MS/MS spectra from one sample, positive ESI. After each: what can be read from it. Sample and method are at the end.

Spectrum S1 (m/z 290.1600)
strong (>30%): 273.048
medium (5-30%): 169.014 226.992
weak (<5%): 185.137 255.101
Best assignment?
Ion formula C13H24NO6+; adduct and structure open. This scan alone may not settle the call. Much of the strong signal is not assigned to this ion. RT 3.0 min.

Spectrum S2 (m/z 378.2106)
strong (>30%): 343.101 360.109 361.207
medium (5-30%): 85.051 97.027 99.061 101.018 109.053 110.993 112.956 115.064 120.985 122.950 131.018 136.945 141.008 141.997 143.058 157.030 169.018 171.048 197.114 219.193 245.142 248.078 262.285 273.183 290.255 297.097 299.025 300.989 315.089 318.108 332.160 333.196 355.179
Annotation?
Tentative composition C17H32NO8+. This scan alone may not settle the call. Much of the strong signal is not assigned to this ion. RT 3.1 min.

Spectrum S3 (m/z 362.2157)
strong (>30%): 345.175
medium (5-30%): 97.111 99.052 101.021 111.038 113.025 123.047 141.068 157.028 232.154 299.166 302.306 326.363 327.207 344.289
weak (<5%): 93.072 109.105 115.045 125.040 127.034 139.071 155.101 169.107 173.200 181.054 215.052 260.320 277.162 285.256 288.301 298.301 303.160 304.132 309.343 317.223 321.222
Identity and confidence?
Tentative composition C17H32NO7+. This scan alone may not settle the call. RT 3.1 min.

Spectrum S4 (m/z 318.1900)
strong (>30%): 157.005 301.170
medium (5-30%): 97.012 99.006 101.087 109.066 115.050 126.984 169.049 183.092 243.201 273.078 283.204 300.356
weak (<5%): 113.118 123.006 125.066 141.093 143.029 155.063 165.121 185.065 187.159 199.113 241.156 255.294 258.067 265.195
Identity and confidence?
Tentative composition C15H28NO6+. This scan alone may not settle the call. Much of the strong signal is not assigned to this ion. RT 3.2 min.

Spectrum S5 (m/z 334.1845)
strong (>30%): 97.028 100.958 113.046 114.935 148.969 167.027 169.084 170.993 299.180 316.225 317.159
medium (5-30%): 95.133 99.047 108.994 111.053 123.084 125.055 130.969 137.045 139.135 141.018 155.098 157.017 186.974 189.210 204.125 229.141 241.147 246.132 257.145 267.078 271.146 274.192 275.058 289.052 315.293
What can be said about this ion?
Ion formula C15H28NO7+; adduct and structure open. This scan alone may not settle the call. Much of the strong signal is not assigned to this ion. RT 3.4 min.

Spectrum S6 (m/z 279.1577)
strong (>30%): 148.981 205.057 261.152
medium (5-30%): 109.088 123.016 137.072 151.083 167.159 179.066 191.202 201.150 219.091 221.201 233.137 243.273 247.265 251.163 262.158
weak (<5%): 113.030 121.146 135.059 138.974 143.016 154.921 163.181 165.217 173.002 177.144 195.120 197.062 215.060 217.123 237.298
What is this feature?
Ion formula C16H23O4+; adduct and structure open. This scan alone may not settle the call. Much of the strong signal is not assigned to this ion. RT 3.4 min.

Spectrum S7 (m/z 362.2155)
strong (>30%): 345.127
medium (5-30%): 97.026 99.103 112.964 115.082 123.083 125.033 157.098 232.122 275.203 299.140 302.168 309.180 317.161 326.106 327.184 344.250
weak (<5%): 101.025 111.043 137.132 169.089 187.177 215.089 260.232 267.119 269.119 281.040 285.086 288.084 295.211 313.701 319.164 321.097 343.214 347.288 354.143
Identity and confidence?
Ion formula C17H32NO7+; adduct and structure open. This scan alone may not settle the call. Much of the strong signal is not assigned to this ion. RT 3.5 min.

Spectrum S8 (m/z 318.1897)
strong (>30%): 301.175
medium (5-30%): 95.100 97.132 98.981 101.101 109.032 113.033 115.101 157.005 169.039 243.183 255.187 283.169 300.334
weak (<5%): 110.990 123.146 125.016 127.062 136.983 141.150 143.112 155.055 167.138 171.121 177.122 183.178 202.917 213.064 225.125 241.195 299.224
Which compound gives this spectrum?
Ion formula C15H28NO6+; adduct and structure open. This scan alone may not settle the call. Much of the strong signal is not assigned to this ion. RT 3.6 min.

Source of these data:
Acquired on: LTQ Velos ETD
Run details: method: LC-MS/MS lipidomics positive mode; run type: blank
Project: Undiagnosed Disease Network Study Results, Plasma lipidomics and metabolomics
